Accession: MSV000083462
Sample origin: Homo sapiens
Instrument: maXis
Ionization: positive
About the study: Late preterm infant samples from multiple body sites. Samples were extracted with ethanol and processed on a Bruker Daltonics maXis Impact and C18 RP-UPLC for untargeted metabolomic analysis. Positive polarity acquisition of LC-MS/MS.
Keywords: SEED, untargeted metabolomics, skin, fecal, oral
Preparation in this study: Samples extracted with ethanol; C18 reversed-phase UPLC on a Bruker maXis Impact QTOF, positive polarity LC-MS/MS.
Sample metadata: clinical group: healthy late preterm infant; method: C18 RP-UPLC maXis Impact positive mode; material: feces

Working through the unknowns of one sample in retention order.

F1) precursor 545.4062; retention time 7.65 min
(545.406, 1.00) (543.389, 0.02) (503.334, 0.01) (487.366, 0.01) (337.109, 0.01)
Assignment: Ion formula probably C28H58NaO8+. Another ion of the same compound would help confirm this.

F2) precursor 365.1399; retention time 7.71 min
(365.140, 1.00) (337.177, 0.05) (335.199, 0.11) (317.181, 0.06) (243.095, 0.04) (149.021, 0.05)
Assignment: Ion formula probably C20H22NaO5+. This scan alone may not settle the call.

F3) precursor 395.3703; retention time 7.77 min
(395.371, 0.70) [C29H47+ (precursor)] (199.151, 0.27) (173.134, 0.33) [C13H17+] (159.119, 0.88) (147.119, 0.58) (145.103, 1.00) [C11H13+] (133.102, 0.51) [C10H13+] (131.087, 0.31) [C10H11+] (105.070, 0.28) [C8H9+] (81.070, 0.28) [C6H9+]
Assignment: Ion formula probably C29H47+. This scan alone may not settle the call.
